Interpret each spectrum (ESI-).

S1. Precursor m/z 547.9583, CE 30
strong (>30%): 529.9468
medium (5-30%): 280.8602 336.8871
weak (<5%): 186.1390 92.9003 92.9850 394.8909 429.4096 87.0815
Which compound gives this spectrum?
Likely inorganic or metal-containing ion. (p = 0.80). Retention time: 16.7 min.

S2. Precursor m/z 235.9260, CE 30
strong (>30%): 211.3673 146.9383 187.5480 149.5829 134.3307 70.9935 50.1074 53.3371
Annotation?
Likely inorganic or metal-containing ion. A better scan would help confirm this. (p = 0.78). Retention time: 17.1 min.

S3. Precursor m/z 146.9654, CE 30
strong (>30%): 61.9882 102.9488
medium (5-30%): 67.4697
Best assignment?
Likely inorganic or metal-containing ion. A better scan would help confirm this. (p = 0.78) The spectrum may be mixed. Retention time: 17.3 min.

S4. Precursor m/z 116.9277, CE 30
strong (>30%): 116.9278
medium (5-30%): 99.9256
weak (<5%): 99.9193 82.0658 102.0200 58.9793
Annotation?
Likely inorganic or metal-containing ion. (p = 0.65). Retention time: 17.3 min.

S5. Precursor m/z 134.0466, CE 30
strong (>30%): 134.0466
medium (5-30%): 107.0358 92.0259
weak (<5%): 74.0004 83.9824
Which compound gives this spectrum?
Likely Adenine, Nc1nc[nH]c2ncnc1-2 (C5H5N5, [M-H]-). (p = 0.90). Retention time: 17.5 min.
Chance of each structure for C5H5N5 [M-H]-: Adenine, Nc1nc[nH]c2ncnc1-2, p=90%; not listed, p=10%
Assigned peaks: m/z 92.0259 C4H2N3-; m/z 107.0358 C4H3N4-; m/z 134.0466 precursor

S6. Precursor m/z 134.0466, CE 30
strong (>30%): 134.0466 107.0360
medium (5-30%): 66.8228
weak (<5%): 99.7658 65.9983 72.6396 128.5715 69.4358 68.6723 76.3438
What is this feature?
C5H4N5-; most likely C5H5N5 as [M-H]-. No structure assigned. Retention time: 18.1 min.

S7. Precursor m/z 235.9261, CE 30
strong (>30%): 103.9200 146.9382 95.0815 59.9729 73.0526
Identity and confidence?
Likely inorganic or metal-containing ion. (p = 0.65). Retention time: 19.0 min.

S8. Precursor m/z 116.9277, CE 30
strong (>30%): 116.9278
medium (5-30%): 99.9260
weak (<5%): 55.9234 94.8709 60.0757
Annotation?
Likely inorganic or metal-containing ion. (p = 0.65). Retention time: 19.7 min.

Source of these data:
Acquired on: Thermo Q Exactive HF hybrid Orbitrap
Run type: pooled QC
Sample: material: HEK cells; chromatography: HILIC; XBridge BEH Amide (100 x 2.1mm,2.5um)
Dataset: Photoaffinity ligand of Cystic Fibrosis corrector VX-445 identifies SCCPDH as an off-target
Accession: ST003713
